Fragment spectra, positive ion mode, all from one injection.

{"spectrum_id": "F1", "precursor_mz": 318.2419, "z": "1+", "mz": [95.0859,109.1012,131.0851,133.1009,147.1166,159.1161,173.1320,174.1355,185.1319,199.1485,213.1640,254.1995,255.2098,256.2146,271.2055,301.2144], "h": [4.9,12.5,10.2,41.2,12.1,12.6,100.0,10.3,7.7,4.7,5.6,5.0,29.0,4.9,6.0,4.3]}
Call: [M+NH4]+ of C20H28O2; a weak lead is dehydroabietic acid, CC(C)c1ccc2c(c1)CCC1C(C)(C(=O)O)CCCC21C or something close to it. Class: Prenol lipids. RT 10.2 min.
Ranked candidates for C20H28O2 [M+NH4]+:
- dehydroabietic acid, CC(C)c1ccc2c(c1)CCC1C(C)(C(=O)O)CCCC21C (0.33)
- CC(C)c1ccc2c(c1)CCC1C(C)(OC=O)CCCC21C (0.11)
- CC(C)c1ccc2c(c1)CCC1C2(C)CCC(O)C1(C)C=O (0.03)
- not listed (0.53)
Fragment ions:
- m/z 95.0859 C7H11+
- m/z 109.1012 C8H13+
- m/z 131.0851 C10H11+
- m/z 133.1009 C10H13+
- m/z 147.1166 C11H15+
- m/z 159.1161 C12H15+
- m/z 173.1320 C13H17+
- m/z 185.1319 C14H17+
- m/z 199.1485 C15H19+
- m/z 213.1640 C16H21+
- m/z 255.2098 C19H27+
- m/z 271.2055 C19H27O+
- m/z 301.2144 C20H29O2+

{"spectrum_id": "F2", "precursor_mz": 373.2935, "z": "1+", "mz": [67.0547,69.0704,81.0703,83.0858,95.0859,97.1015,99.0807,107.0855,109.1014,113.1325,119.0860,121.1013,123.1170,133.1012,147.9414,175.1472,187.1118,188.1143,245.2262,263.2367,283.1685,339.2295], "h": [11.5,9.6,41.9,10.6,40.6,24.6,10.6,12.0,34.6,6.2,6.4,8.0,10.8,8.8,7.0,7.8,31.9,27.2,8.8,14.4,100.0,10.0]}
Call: Ion C21H41O5+, likely [M+H]+ of C21H40O5; structure open. RT 10.1 min.
Fragment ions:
- m/z 67.0547 C5H7+
- m/z 69.0704 C5H9+
- m/z 81.0703 C6H9+
- m/z 83.0858 C6H11+
- m/z 95.0859 C7H11+
- m/z 97.1015 C7H13+
- m/z 99.0807 C6H11O+
- m/z 107.0855 C8H11+
- m/z 109.1014 C8H13+
- m/z 113.1325 C8H17+
- m/z 119.0860 C9H11+
- m/z 121.1013 C9H13+
- m/z 123.1170 C9H15+
- m/z 133.1012 C10H13+
- m/z 175.1472 C13H19+
- m/z 187.1118 C13H15O+
- m/z 245.2262 C18H29+
- m/z 263.2367 C18H31O+

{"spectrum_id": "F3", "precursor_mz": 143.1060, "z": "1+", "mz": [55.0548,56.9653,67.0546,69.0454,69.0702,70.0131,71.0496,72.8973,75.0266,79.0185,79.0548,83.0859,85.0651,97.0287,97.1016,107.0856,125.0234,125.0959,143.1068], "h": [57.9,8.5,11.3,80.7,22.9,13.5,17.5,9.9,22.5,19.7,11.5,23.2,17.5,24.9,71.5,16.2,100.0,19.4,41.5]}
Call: Ion C8H15O2+, likely [M+H]+ of C8H14O2; structure open. RT 10.1 min.

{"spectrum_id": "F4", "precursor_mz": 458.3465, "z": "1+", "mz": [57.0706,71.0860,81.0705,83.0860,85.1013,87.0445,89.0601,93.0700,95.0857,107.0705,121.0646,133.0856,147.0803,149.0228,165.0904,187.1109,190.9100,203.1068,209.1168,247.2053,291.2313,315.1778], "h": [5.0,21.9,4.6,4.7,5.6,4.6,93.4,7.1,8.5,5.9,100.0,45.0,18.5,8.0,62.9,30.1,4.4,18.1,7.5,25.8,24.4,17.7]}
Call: [M+NH4]+ of C25H44O6; a weak lead is CCCCCCCCCc1ccc(OCCOCCOCCOCCOCCO)cc1 or something close to it. Class: Benzene and substituted derivatives. RT 10.1 min.
Ranked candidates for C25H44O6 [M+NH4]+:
- CCCCCCC(C)(C)c1ccc(OCCOCCOCCOCCOCCO)cc1 (0.28)
- CCCCCCCCCc1ccc(OCCOCCOCCOCCOCCO)cc1 (0.14)
- not listed (0.58)
Fragment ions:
- m/z 57.0706 C4H9+
- m/z 71.0860 C5H11+
- m/z 81.0705 C6H9+
- m/z 83.0860 C6H11+
- m/z 85.1013 C6H13+
- m/z 87.0445 C4H7O2+
- m/z 93.0700 C7H9+
- m/z 95.0857 C7H11+
- m/z 107.0705 C4H11O3+
- m/z 121.0646 C8H9O+
- m/z 147.0803 C10H11O+
- m/z 149.0228 C8H5O3+
- m/z 165.0904 C10H13O2+
- m/z 187.1109 C13H15O+
- m/z 203.1068 C13H15O2+
- m/z 209.1168 C12H17O3+
- m/z 247.2053 C17H27O+

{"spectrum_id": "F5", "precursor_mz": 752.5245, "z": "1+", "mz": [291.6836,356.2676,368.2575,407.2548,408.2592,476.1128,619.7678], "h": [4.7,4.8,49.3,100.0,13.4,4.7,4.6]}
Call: Candidate ion formulas, none certain: C40H75NNaO10+ (score 0.21, explains 70%). RT 10.2 min.

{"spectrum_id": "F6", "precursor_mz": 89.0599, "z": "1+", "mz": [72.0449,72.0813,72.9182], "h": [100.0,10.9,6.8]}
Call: Composition C4H9O2+; not identified further. This scan alone may not settle the call. Some main peaks are unassigned, so the spectrum may be mixed. RT 10.1 min.

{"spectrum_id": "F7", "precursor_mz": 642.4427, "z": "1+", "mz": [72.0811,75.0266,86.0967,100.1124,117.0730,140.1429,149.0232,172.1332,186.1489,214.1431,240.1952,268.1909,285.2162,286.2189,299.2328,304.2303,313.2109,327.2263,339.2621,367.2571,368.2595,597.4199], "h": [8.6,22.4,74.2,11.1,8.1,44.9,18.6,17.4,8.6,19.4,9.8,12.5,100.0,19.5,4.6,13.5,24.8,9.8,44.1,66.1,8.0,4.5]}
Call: Ion formula probably C32H60N5O8+. This ion alone may not settle the call. RT 10.1 min.
Fragment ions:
- m/z 72.0811 C4H10N+
- m/z 86.0967 C5H12N+
- m/z 100.1124 C6H14N+
- m/z 140.1429 C9H18N+
- m/z 149.0232 C8H5O3+
- m/z 172.1332 C9H18NO2+
- m/z 186.1489 C10H20NO2+
- m/z 214.1431 C11H20NO3+
- m/z 240.1952 C14H26NO2+
- m/z 268.1909 C15H26NO3+
- m/z 285.2162 C15H29N2O3+
- m/z 299.2328 C16H31N2O3+
- m/z 313.2109 C16H29N2O4+
- m/z 327.2263 C17H31N2O4+
- m/z 597.4199 C31H57N4O7+

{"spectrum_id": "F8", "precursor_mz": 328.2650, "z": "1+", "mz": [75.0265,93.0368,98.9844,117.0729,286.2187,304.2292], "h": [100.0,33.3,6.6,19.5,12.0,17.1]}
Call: Neutral losses: C3H6 to 286.2187. Candidate ion formulas, none certain: C19H38NOS+ (score 0.31, explains 64%). RT 10.1 min.

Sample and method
The study covers: Bacteria, Fungi
Instrument: Q Exactive Plus
Study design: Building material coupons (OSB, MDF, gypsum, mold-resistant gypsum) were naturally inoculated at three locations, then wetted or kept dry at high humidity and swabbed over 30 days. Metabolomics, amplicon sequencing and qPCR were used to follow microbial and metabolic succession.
Material: building material coupon swab
Setting: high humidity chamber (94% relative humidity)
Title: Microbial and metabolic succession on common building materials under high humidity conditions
Tags: metabolomics, built environment
